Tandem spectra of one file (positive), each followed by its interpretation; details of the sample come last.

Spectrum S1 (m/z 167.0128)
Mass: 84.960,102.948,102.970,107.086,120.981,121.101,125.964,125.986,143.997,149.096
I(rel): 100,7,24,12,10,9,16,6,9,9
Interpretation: Likely inorganic or metal-containing ion. RT = 9.4 min

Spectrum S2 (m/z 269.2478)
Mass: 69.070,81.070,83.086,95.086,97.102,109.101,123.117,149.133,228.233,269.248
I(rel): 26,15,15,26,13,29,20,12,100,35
ann: C5H9+,C6H9+ loss of C11H24O2,C6H11+ loss of C11H22O2,C7H11+ loss of C10H22O2,C7H13+ loss of C10H20O2,C8H13+ loss of C9H20O2,C9H15+ loss of C8H18O2,-,-,C17H33O2+ (precursor)
Interpretation: Composition C17H33O2+; not identified further. RT = 9.7 min

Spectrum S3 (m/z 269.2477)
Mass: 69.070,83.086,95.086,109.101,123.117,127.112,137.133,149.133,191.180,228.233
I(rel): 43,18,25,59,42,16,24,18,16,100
ann: C5H9+,C6H11+ loss of C11H22O2,C7H11+ loss of C10H22O2,C8H13+ loss of C9H20O2,C9H15+ loss of C8H18O2,C8H15O+ loss of C9H18O,C10H17+ loss of C7H16O2,-,C14H23+ loss of C3H10O2,-
Interpretation: Ion C17H33O2+, likely [M+H]+ of C17H32O2; structure open. RT = 9.5 min.
Possible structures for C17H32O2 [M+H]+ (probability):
CC(O)CC1C(C)(O)CCC2C(C)(C)CCCC21C, p=0.14
CCC1(O)CCC2C(C)(C)CCCC2(C)C1CCO, p=0.04
none of these, p=0.82

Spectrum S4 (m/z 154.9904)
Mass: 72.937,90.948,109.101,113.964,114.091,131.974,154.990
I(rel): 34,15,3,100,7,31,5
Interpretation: Likely inorganic or metal-containing ion. RT = 9.2 min

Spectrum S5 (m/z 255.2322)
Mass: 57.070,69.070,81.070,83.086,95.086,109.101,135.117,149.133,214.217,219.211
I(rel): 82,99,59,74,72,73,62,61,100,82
ann: C4H9+ loss of C12H22O2,C5H9+ loss of C11H22O2,C6H9+ loss of C10H22O2,C6H11+ loss of C10H20O2,C7H11+ loss of C9H20O2,C8H13+ loss of C8H18O2,C10H15+ loss of C6H16O2,-,-,C16H27+ loss of 2 H2O
Interpretation: Composition C16H31O2+; not identified further. Likely class: Fatty Acyls. RT = 9.2 min

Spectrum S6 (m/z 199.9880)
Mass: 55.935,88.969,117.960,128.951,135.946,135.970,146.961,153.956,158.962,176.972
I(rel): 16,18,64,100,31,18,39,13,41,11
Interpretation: Likely inorganic or metal-containing ion. RT = 9.3 min

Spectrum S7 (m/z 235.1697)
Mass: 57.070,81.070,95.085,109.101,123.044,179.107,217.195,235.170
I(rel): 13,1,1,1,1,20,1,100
ann: C4H9+ from *C(C)(C)C,C6H9+ loss of C9H14O2,C7H11+ loss of C8H12O2,-,C7H7O2+ loss of C8H16,C11H15O2+ from *c1cc(C=O)cc(C(C)(C)C)c1O,-,C15H23O2+ (precursor)
Interpretation: [M+H]+ of C15H22O2, probably 3,5-Ditert-butyl-4-hydroxybenzaldehyde, CC(C)(C)c1cc(C=O)cc(C(C)(C)C)c1O. RT = 9.2 min.
Possible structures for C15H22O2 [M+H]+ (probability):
3,5-Ditert-butyl-4-hydroxybenzaldehyde, CC(C)(C)c1cc(C=O)cc(C(C)(C)C)c1O, p=0.87
3,5-Di-tert-butylsalicylaldehyde, CC(C)(C)c1cc(C=O)c(O)c(C(C)(C)C)c1, p=0.06
none of these, p=0.07

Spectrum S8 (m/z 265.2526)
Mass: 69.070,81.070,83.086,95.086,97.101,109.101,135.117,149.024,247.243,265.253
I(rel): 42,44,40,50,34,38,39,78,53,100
ann: C5H9+ loss of C13H24O,C6H9+ loss of C12H24O,C6H11+ loss of C12H22O,C7H11+ loss of C11H22O,C7H13+ loss of C11H20O,C8H13+ loss of C10H20O,C10H15+ loss of C8H18O,-,C18H31+ loss of H2O,C18H33O+ (precursor)
Interpretation: Composition C18H33O+; not identified further. RT = 9.7 min

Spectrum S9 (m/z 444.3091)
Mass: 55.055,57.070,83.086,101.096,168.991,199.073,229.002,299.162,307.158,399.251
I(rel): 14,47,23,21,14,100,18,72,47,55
ann: C4H7+,C4H9+,C6H11+,C6H13O+,-,C6H16O5P+,-,C12H28O6P+ loss of C8H19NO,-,C18H40O7P+ loss of C2H7N
Interpretation: Ion C20H47NO7P+, likely [M+NH4]+ of C20H43O7P; structure open. RT = 9.5 min

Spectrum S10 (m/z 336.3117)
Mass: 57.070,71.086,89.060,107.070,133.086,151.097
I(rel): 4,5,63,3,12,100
ann: C4H9+,C5H11+,-,-,-,C6H15O4+ loss of C12H27N
Interpretation: Likely Triethylene Glycol Monododecyl Ether, CCCCCCCCCCCCOCCOCCOCCO or a close isomer (C18H38O4, [M+NH4]+). RT = 9.7 min.
Possible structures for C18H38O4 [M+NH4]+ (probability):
Triethylene Glycol Monododecyl Ether, CCCCCCCCCCCCOCCOCCOCCO, p=0.71
2-[2-[2-(10-methylundecoxy)ethoxy]ethoxy]ethanol, CC(C)CCCCCCCCCOCCOCCOCCO, p=0.06
2-[2-[2-(3-methylundecoxy)ethoxy]ethoxy]ethanol, CCCCCCCCC(C)CCOCCOCCOCCO, p=0.05
2-[2-[2-(9-methylundecoxy)ethoxy]ethoxy]ethanol, CCC(C)CCCCCCCCOCCOCCOCCO, p=0.04
2-[2-[2-(5-methylundecoxy)ethoxy]ethoxy]ethanol, CCCCCCC(C)CCCCOCCOCCOCCO, p=0.03
none of these, p=0.11

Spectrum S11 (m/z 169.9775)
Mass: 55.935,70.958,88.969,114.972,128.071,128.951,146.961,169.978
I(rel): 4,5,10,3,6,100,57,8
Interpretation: Likely inorganic or metal-containing ion. RT = 9.3 min

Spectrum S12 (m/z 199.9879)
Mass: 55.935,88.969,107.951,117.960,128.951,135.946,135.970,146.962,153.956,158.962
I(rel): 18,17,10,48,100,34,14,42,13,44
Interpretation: Likely inorganic or metal-containing ion. RT = 9.2 min

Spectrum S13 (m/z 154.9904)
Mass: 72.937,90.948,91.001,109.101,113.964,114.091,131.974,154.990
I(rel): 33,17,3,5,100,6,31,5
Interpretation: Likely inorganic or metal-containing ion. RT = 9.3 min

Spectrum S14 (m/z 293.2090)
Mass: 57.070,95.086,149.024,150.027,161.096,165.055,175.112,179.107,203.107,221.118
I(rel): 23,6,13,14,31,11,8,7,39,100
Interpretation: Composition C16H30NaO3+; not identified further. This ion alone may not settle the call. Much of the strong signal is not assigned to this ion. RT = 9.3 min

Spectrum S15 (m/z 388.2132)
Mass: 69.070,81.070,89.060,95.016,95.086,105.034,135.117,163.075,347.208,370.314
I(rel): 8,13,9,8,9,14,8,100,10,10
ann: C5H9+,C6H9+,-,-,C7H11+,C7H5O+,C10H15+,C10H11O2+,-,-
Interpretation: Best ion formula, uncertain: C22H30NO5+. RT = 9.4 min

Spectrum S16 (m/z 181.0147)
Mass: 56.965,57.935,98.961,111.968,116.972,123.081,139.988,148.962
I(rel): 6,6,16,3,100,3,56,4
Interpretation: Likely inorganic or metal-containing ion. RT = 9.3 min

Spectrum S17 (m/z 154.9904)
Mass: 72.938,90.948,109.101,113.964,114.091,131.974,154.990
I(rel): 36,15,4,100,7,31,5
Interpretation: Likely inorganic or metal-containing ion. RT = 9.3 min

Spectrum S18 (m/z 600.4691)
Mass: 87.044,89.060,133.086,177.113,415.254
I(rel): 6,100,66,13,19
ann: C4H7O2+,C4H9O2+,C6H13O3+,C8H17O4+,C18H39O10+ loss of C12H27N
Interpretation: Likely Polidocanol, CCCCCCCCCCCCOCCOCCOCCOCCOCCOCCOCCOCCOCCO or a close isomer (C30H62O10, [M+NH4]+). RT = 9.6 min.
Possible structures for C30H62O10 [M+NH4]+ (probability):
Polidocanol, CCCCCCCCCCCCOCCOCCOCCOCCOCCOCCOCCOCCOCCO, p=0.86
none of these, p=0.14

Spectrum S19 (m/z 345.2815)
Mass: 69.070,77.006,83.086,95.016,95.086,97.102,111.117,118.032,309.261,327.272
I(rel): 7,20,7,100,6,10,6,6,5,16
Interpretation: Formula candidates: C20H41O2S+ 0.83. If right, neutral C20H40O2S, [M+H]+. Under C20H41O2S+: fragment formulas: 327.272 C20H39OS+, 309.261 C20H37S+, 111.117 C8H15+, 97.102 C7H13+, 95.086 C7H11+, 95.016 C2H7O2S+, 83.086 C6H11+, 77.006 C2H5OS+, 69.070 C5H9+. Losses from the precursor: H2O to 327.272. RT = 9.4 min

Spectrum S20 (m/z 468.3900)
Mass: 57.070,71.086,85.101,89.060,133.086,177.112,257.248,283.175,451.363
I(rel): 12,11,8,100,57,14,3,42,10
ann: C4H9+,C5H11+,C6H13+,-,-,-,-,C12H27O7+ loss of C12H27N,C24H51O7+ loss of NH3
Interpretation: Ion C24H54NO7+, likely [M+NH4]+ of C24H50O7; structure open. RT = 9.7 min.
Possible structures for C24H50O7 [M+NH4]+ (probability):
Hexaethylene glycol monododecyl ether, CCCCCCCCCCCCOCCOCCOCCOCCOCCOCCO, p=0.38
CCCCCCCCCCC(C)OCCOCCOCCOCCOCCOCCO (in silico), p=0.05
none of these, p=0.57

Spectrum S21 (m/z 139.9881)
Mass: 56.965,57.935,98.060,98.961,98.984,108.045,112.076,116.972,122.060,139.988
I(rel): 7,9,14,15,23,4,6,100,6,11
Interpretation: Likely inorganic or metal-containing ion. RT = 9.3 min

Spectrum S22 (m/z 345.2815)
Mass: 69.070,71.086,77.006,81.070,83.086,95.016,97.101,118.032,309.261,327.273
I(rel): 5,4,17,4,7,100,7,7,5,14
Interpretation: Formula candidates: C20H41O2S+ 0.84. If right, neutral C20H40O2S, [M+H]+. Under C20H41O2S+: assigned ions: 327.273 C20H39OS+, 309.261 C20H37S+, 97.101 C7H13+, 95.016 C2H7O2S+, 83.086 C6H11+, 77.006 C2H5OS+, 71.086 C5H11+, 69.070 C5H9+. RT = 9.7 min

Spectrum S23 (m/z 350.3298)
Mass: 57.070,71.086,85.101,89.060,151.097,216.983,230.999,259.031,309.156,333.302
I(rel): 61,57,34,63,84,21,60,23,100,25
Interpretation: Fragments with one fitting formula: 89.060 C4H9O2+, 85.101 C6H13+, 71.086 C5H11+, 57.070 C4H9+. RT = 9.7 min

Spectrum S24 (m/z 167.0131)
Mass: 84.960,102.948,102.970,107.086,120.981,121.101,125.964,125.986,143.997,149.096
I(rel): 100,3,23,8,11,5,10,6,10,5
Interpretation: Likely inorganic or metal-containing ion. RT = 9.2 min

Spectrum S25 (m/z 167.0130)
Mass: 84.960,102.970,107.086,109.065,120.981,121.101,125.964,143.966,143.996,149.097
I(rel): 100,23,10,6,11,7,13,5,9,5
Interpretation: Likely inorganic or metal-containing ion. RT = 9.3 min

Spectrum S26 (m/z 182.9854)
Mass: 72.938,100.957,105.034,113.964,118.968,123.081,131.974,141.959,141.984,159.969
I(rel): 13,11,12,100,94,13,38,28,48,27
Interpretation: Likely inorganic or metal-containing ion. RT = 9.2 min

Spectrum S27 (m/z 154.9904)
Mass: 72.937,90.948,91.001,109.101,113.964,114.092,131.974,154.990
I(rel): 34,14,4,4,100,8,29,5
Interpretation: Likely inorganic or metal-containing ion. RT = 9.5 min

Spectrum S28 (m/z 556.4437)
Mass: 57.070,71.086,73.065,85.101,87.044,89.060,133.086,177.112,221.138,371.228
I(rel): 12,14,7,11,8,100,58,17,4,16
ann: C4H9+,C5H11+,C4H9O+,C6H13+,C4H7O2+,C4H9O2+,C6H13O3+,C8H17O4+,C10H21O5+,C16H35O9+ loss of C12H27N
Interpretation: Likely Octaethylene glycol monododecyl ether, CCCCCCCCCCCCOCCOCCOCCOCCOCCOCCOCCOCCO or a close isomer (C28H58O9, [M+NH4]+). RT = 9.7 min.
Possible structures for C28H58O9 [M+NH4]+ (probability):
Octaethylene glycol monododecyl ether, CCCCCCCCCCCCOCCOCCOCCOCCOCCOCCOCCOCCO, p=0.72
none of these, p=0.28

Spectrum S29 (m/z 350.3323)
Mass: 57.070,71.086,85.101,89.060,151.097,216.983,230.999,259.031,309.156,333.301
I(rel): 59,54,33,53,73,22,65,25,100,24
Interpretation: Fragments with one fitting formula: 89.060 C4H9O2+, 85.101 C6H13+, 71.086 C5H11+, 57.070 C4H9+. RT = 9.7 min

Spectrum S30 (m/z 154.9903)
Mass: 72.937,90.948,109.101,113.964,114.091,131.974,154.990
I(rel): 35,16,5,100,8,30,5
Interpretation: Likely inorganic or metal-containing ion. RT = 9.4 min

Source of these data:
Sample origin: Mus musculus
Acquired on: Q Exactive
Study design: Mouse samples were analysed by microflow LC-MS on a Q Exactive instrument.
Preparation in this study: Microflow LC on a Q Exactive.
Method: microflow LC, Q Exactive
Project: 07192021 samples QE data
Accession: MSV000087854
